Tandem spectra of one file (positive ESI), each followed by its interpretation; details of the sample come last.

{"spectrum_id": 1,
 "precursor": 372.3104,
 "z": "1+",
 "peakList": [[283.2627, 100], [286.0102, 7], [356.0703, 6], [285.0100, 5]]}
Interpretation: Best ion formula, uncertain: C21H42NO4+. A better scan would help confirm this. Elutes at 1314 s.
Peak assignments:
  283.2627 C18H35O2+ (C3H7NO2 lost)

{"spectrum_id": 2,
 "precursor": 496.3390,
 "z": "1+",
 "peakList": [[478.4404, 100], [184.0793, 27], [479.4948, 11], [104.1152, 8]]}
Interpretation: Ion formula C24H51NO7P+; adduct and structure open. A better scan would help confirm this. Much of the strong signal is not assigned to this ion. Elutes at 1367 s.

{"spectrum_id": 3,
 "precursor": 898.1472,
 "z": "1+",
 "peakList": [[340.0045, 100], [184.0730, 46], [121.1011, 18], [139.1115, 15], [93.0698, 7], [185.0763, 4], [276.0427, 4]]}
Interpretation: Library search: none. No confident formula. Small ions: 121.1011 C9H13+, 93.0698 C7H9+. Elutes at 1369 s.

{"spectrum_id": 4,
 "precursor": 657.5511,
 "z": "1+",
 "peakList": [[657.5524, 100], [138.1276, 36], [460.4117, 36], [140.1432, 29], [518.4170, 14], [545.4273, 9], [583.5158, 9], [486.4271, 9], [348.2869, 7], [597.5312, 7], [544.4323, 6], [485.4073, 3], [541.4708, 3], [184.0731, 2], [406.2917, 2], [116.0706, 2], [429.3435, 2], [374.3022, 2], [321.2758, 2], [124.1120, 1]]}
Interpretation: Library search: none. No confident formula. Precursor loses C2H4O2 to 597.5312. Small ions: 140.1432 C9H18N+, 138.1276 C9H16N+, 116.0706 C5H10NO2+. Elutes at 1334 s.

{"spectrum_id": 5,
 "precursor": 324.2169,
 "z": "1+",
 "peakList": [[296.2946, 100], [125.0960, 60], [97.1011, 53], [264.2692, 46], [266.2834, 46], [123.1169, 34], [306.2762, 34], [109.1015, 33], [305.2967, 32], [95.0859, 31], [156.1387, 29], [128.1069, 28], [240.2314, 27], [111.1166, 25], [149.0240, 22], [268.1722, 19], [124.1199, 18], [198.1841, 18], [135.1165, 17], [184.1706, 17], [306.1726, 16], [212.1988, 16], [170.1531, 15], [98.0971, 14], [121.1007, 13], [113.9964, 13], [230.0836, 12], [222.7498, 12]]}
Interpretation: Best ion formula, uncertain: C18H30NO4+. The call may need more than this one scan. Elutes at 1345 s.
Peak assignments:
  95.0859 C7H11+
  97.1011 C7H13+
  98.0971 C6H12N+
  109.1015 C8H13+
  111.1166 C8H15+
  121.1007 C9H13+
  123.1169 C9H15+
  125.0960 C8H13O+
  128.1069 C7H14NO+
  135.1165 C10H15+
  149.0240 C8H5O3+
  156.1387 C9H18NO+
  170.1531 C10H20NO+
  184.1706 C11H22NO+
  198.1841 C12H24NO+
  240.2314 C15H30NO+ (C3O3 lost)

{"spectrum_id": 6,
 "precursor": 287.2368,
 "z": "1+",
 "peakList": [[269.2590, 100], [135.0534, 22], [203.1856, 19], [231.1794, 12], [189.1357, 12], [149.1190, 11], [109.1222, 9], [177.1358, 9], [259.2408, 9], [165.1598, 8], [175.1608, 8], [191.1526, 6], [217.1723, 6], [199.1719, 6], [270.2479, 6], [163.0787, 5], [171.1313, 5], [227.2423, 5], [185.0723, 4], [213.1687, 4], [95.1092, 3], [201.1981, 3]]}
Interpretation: Ion formula C20H31O+; adduct and structure open. A better scan would help confirm this. Much of the strong signal is not assigned to this ion. Elutes at 1327 s.

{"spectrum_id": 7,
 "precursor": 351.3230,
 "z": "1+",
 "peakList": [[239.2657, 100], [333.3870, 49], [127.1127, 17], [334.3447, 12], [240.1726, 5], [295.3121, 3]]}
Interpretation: Best ion formula, uncertain: C19H39N6+. A better scan would help confirm this. Much of the strong signal is not assigned to this ion. Elutes at 1329 s.

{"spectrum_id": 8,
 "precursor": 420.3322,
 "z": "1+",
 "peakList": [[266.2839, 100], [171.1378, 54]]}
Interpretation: Best ion formula, uncertain: C22H46NO6+. Elutes at 1305 s.
Peak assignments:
  171.1378 C10H19O2+
  266.2839 C18H36N+

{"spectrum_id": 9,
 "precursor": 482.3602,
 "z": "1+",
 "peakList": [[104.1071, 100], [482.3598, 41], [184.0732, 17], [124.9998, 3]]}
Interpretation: Likely the lipid LPC O-16:0 (C24H52NO6P, [M+H]+). Elutes at 1306 s.
Peak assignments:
  104.1071 C5H14NO+
  184.0732 C5H15NO4P+
  482.3598 C24H53NO6P+ precursor

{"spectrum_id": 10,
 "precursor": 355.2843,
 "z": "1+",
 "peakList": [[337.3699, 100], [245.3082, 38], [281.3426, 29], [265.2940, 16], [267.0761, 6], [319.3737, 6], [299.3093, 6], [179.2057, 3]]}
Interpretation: Ion formula C21H39O4+; adduct and structure open. A better scan would help confirm this. Much of the strong signal is not assigned to this ion. Elutes at 1307 s.

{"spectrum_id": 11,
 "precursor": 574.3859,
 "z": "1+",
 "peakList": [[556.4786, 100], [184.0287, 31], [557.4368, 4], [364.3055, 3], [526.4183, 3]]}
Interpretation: Ion formula C30H57NO7P+; adduct and structure open. A better scan would help confirm this. Much of the strong signal is not assigned to this ion. Elutes at 1340 s.

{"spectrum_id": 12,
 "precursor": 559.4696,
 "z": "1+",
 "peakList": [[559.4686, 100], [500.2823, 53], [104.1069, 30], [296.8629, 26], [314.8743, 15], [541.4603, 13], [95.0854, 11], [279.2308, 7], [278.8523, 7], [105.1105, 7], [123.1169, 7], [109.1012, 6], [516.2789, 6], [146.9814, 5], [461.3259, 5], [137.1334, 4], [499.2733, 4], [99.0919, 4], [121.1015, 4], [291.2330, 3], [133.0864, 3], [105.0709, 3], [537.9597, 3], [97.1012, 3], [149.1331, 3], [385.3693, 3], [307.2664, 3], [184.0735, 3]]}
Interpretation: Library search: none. No confident formula. Precursor loses H2O to 541.4603. Small ions: 149.1331 C11H17+, 137.1334 C10H17+, 123.1169 C9H15+, 121.1015 C9H13+, 109.1012 C8H13+, 105.0709 C8H9+, 104.1069 C5H14NO+, 99.0919 C5H11N2+, 97.1012 C7H13+, 95.0854 C7H11+. Often a marker: 104.1069 (choline); isomers are possible. Elutes at 1378 s.

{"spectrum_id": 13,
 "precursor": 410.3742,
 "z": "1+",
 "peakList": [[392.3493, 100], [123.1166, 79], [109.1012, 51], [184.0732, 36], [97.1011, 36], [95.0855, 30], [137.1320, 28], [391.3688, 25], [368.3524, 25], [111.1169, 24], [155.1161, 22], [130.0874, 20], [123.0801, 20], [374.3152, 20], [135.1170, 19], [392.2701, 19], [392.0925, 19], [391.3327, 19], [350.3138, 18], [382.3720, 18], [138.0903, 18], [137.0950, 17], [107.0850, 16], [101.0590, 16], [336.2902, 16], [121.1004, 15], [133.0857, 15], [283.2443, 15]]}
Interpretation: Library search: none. No confident formula. Small ions: 137.1320 C10H17+, 135.1170 C10H15+, 130.0874 C6H12NO2+, 123.1166 C9H15+, 111.1169 C8H15+, 109.1012 C8H13+, 107.0850 C8H11+, 97.1011 C7H13+, 95.0855 C7H11+. Elutes at 1352 s.

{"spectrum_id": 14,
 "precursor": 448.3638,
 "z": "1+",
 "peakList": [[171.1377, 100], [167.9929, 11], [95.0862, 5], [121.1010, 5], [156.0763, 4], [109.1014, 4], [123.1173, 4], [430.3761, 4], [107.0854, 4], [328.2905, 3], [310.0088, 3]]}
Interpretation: Best ion formula, uncertain: C24H50NO6+. Elutes at 1310 s.
Peak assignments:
  95.0862 C7H11+
  121.1010 C9H13+
  171.1377 C10H19O2+

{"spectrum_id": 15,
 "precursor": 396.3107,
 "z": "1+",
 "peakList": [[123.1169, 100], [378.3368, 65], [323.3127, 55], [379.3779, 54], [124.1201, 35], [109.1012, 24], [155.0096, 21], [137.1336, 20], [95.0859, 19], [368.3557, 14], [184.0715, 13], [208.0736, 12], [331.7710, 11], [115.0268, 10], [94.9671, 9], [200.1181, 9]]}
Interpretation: Best ion formula, uncertain: C23H42NO4+. Elutes at 1312 s.

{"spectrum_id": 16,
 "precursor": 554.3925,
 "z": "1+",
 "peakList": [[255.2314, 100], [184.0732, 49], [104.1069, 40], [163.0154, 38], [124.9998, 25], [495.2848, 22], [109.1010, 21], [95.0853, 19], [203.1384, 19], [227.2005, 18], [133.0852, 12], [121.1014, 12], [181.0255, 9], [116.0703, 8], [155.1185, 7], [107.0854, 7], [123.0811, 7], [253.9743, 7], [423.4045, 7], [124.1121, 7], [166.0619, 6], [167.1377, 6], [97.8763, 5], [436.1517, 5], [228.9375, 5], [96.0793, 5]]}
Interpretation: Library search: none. No confident formula. Small ions: 155.1185 C8H15N2O+, 124.1121 C8H14N+, 123.0811 C8H11O+, 121.1014 C9H13+, 116.0703 C5H10NO2+, 109.1010 C8H13+, 107.0854 C8H11+, 104.1069 C5H14NO+, 95.0853 C7H11+. Often a marker: 104.1069 (choline); isomers are possible. Elutes at 1292 s.

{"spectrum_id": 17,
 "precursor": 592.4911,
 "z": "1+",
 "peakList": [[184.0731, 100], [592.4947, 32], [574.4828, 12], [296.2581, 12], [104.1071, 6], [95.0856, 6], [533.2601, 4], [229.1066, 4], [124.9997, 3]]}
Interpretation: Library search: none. No confident formula. Precursor loses H2O to 574.4828. Small ions: 104.1071 C5H14NO+, 95.0856 C7H11+. Elutes at 1380 s.

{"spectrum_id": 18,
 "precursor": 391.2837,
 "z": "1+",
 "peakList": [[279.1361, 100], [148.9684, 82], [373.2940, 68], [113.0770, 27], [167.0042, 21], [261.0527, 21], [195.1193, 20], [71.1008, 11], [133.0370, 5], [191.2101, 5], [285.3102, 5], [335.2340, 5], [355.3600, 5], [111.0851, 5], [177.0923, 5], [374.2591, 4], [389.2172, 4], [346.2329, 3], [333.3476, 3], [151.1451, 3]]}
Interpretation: Best ion formula, uncertain: C24H39O4+. A better scan would help confirm this. Much of the strong signal is not assigned to this ion. Elutes at 1298 s.

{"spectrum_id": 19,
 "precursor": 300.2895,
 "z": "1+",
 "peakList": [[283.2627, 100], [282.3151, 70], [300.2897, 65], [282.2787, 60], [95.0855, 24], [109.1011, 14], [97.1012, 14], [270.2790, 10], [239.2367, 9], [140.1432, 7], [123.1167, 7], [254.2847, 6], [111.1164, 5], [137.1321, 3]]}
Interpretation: [M+H]+ of C18H37NO2; a weak lead is Palmitoylethanolamide, CCCCCCCCCCCCCCCC(=O)NCCO or something close to it. Likely class: Organonitrogen compounds. Elutes at 1370 s.
Peak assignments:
  95.0855 C7H11+
  97.1012 C7H13+
  109.1011 C8H13+
  111.1164 C8H15+
  123.1167 C9H15+
  140.1432 C9H18N+
  239.2367 C16H31O+ (C2H7NO lost)
  254.2847 C17H36N+ (CH2O2 lost)
  270.2790 C17H36NO+ (CH2O lost)
  282.2787 C18H36NO+ (H2O lost)
  283.2627 C18H35O2+ (NH3 lost)
  300.2897 C18H38NO2+ precursor
Chance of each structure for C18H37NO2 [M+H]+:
  59% Palmitoylethanolamide, CCCCCCCCCCCCCCCC(=O)NCCO
  3% 2-aminoethyl hexadecanoate, CCCCCCCCCCCCCCCC(=O)OCCN
  38% not listed

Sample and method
Organism: Mus musculus; MERS coronavirus
Acquired on: LTQ Orbitrap Velos
Preparation in this study: MPLEx chloroform/methanol extraction of lung homogenate; lipid (organic) phase analysed by LC-MS/MS on an LTQ Orbitrap Velos, positive mode, HSS T3 column.
Dose: 5x10^6 pfu
Method: lipidomics LC-MS/MS positive mode, LTQ Orbitrap Velos, HSS T3
Material: lung
Strain: C57BL/6J-hDPP4
Time: day 4
Treatment: icMERS-CoV MA1 infection, 5x10^6 pfu
Title: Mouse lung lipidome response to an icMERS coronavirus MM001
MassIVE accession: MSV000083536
